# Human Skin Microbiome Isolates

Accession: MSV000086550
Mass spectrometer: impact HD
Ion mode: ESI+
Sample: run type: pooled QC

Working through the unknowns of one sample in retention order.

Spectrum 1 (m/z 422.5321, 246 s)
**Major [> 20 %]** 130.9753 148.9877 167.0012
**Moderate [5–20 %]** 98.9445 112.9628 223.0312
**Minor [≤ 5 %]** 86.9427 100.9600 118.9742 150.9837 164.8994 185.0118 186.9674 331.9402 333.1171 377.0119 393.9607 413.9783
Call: Reads as inorganic or metal-containing ion. (p = 0.80)

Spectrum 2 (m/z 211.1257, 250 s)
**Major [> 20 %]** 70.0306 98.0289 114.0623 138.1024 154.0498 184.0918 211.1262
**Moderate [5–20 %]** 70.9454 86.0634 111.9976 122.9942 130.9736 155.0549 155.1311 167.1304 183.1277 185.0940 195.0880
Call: No confident match or formula.

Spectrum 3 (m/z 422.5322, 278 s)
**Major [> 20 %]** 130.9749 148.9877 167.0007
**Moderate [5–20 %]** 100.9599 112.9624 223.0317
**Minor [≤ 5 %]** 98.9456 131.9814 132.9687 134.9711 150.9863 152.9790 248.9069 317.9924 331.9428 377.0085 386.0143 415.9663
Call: Reads as inorganic or metal-containing ion. (p = 0.80)

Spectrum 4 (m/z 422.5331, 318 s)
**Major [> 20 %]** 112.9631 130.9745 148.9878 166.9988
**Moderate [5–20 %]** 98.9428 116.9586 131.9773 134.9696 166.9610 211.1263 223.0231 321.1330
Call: Reads as inorganic or metal-containing ion. (p = 0.80)

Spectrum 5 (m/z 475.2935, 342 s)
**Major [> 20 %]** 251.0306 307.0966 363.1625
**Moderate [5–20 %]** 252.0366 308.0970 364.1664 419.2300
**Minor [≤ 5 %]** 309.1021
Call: Ion formula probably C26H35N8O+. This ion alone may not settle the call. Some main peaks are unassigned, so the spectrum may be mixed.

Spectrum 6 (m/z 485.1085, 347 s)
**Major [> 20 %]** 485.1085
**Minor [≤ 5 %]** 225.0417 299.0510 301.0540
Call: Reads as siloxane background ion. This scan alone may not settle the call. (p = 0.93)

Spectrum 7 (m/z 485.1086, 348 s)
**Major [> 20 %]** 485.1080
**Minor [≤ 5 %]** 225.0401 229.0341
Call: Reads as siloxane background ion. This scan alone may not settle the call. (p = 0.93)

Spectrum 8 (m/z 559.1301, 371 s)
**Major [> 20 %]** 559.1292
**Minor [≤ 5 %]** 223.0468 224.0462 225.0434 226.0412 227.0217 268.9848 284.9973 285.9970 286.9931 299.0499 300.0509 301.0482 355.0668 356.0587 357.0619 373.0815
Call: Ion formula probably C26H25ClN6NaO3S+. This scan alone may not settle the call. (p = 0.69).
Structure candidates for C26H25ClN6O3S [M+Na]+, most likely first: 8% N#CCCN(C1CCCC1)S(=O)(=O)c1ccc(Nc2ncc3c(n2)-c2ccc(Cl)cc2NC(=O)C3)cc1; 3% [C-]#[N+]CCN(C1CCCC1)S(=O)(=O)c1ccc(Nc2ncc3c(n2)-c2ccc(Cl)cc2NC(=O)C3)cc1; 89% something else
Peak assignments: m/z 559.1292 C26H25ClN6NaO3S+ precursor; m/z 357.0619 C17H11ClN6Na+; m/z 355.0668 C19H16ClN2OS+

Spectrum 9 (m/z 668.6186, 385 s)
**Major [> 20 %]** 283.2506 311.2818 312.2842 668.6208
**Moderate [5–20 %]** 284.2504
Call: Ion formula probably C41H82NO5+. This scan alone may not settle the call. (p = 0.73).
Peak assignments: m/z 668.6208 C41H82NO5+ precursor; m/z 284.2504 C21H32+•

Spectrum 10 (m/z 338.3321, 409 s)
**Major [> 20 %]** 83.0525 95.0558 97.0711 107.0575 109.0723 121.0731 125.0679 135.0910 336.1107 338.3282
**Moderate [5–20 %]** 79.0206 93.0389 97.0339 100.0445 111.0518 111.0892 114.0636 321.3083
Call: No annotation.

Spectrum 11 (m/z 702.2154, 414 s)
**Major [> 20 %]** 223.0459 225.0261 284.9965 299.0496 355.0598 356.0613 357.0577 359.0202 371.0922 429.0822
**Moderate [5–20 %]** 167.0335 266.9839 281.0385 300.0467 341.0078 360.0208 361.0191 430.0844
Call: Ranked ion formulas (unconfirmed): C32H36N3O15+ 0.14.

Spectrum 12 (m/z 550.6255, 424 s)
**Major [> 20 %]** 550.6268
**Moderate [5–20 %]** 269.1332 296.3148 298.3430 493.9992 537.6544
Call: Reads as inorganic or metal-containing ion. This scan alone may not settle the call. (p = 0.74)

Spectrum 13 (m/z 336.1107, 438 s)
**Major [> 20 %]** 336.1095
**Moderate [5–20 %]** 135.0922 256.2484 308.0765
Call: Ion formula probably C17H14N5O3+. This scan alone may not settle the call.

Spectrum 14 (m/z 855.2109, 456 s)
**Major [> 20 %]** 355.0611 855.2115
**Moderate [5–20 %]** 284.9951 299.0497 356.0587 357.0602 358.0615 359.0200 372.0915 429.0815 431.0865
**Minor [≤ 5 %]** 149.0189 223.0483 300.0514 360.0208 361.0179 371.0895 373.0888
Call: Ion formula probably C42H40NaO18+. This scan alone may not settle the call. (p = 0.76).
Peak assignments: m/z 855.2115 C42H40NaO18+ precursor; m/z 429.0815 C21H17O10+; m/z 373.0888 C17H18NaO8+; m/z 371.0895 C21H16NaO5+; m/z 361.0179 C16H9O10+; m/z 357.0602 C18H13O8+

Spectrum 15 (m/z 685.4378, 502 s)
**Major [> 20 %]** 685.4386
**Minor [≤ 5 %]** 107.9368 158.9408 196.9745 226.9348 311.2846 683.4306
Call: Ion formula probably C42H63NaO4P+. This ion alone may not settle the call.

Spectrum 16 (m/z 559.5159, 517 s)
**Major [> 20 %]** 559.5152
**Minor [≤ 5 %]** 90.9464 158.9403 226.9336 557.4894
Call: Reads as inorganic or metal-containing ion. (p = 0.80)

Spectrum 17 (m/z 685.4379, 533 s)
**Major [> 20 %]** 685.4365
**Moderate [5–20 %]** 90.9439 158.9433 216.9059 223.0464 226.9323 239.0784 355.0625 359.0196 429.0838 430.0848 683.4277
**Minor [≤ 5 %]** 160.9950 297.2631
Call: The ion is C42H63NaO4P+. This ion alone may not settle the call.

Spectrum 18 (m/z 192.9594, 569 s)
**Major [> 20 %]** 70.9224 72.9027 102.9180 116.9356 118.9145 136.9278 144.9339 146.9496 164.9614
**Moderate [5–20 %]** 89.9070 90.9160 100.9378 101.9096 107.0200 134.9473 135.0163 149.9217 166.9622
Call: Reads as inorganic or metal-containing ion. (p = 0.80)

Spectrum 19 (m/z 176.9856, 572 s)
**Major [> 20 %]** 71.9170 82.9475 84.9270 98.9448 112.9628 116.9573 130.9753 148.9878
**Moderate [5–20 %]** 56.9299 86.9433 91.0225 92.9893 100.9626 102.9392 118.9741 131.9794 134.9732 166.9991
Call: Reads as inorganic or metal-containing ion. (p = 0.80)

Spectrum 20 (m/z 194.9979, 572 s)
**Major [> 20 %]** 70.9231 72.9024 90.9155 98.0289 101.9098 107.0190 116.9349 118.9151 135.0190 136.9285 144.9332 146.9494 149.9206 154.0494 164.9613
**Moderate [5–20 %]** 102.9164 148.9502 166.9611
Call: Reads as inorganic or metal-containing ion. (p = 0.80)

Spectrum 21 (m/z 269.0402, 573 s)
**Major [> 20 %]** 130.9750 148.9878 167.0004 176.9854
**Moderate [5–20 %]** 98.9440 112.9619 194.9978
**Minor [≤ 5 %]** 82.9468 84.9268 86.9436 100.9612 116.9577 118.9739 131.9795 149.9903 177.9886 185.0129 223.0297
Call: Reads as inorganic or metal-containing ion. (p = 0.80)

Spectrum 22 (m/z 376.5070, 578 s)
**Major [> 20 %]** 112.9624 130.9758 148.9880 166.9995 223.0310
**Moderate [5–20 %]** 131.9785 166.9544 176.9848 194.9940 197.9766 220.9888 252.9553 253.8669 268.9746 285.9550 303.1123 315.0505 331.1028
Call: Reads as inorganic or metal-containing ion. This scan alone may not settle the call. (p = 0.78)

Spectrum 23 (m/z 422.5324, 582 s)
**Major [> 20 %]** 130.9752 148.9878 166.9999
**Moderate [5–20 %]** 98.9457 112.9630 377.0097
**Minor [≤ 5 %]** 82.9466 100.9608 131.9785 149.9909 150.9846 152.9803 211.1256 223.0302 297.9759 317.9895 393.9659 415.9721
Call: Reads as inorganic or metal-containing ion. (p = 0.80)

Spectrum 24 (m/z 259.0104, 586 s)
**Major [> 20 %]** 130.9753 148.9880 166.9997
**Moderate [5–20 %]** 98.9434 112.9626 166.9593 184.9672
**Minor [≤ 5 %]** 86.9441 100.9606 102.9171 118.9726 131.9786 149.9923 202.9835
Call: Reads as inorganic or metal-containing ion. This scan alone may not settle the call. (p = 0.68)

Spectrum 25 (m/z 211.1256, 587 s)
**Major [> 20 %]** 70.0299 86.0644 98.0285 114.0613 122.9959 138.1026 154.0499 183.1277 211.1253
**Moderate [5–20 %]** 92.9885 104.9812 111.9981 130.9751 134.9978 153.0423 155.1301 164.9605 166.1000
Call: Unknown.

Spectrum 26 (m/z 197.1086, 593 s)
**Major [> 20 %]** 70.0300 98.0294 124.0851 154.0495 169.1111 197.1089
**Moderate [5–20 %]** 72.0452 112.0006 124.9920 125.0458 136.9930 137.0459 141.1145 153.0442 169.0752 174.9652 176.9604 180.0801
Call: Unknown.
